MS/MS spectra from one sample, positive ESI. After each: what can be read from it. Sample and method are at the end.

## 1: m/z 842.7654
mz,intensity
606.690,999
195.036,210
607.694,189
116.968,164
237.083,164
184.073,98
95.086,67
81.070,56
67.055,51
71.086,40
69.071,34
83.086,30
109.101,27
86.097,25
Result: By mass alone: 95.086 C7H11+, 81.070 C6H9+. RT = 17.3 min

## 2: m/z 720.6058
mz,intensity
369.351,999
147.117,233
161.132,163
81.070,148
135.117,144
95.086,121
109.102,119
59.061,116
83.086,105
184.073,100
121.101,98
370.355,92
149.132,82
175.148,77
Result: By mass alone: 149.132 C11H17+, 147.117 C11H15+, 135.117 C10H15+, 121.101 C9H13+, 109.102 C8H13+, 95.086 C7H11+, 83.086 C6H11+, 81.070 C6H9+. RT = 17.7 min

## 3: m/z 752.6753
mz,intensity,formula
361.273,999,
95.086,867,C7H11+
81.070,688,C6H9+
67.055,556,C5H7+
392.292,492,C24H40O4+•
69.071,451,C5H9+
57.071,448,C4H9+
507.441,434,C32H59O4+
71.086,403,C5H11+
109.102,401,C8H13+
481.425,390,
121.101,388,C9H13+
93.070,326,C7H9+
83.086,325,C6H11+
Result: The ion is C46H90NO6+. Class: Glycerolipids. (p = 0.94). RT = 17.8 min

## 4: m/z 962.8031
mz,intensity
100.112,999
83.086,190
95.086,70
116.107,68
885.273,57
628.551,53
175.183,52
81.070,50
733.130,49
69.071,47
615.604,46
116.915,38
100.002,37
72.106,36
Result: By mass alone: 116.107 C6H14NO+, 100.112 C6H14N+, 95.086 C7H11+, 83.086 C6H11+, 81.070 C6H9+. RT = 17.9 min

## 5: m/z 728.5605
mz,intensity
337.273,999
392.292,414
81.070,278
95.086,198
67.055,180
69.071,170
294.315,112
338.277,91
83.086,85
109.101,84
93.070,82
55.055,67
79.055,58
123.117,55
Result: The ion is C41H79NO7P+. RT = 19.2 min

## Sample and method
Sample origin: Homo sapiens
MS platform: Q-Exactive MS
Study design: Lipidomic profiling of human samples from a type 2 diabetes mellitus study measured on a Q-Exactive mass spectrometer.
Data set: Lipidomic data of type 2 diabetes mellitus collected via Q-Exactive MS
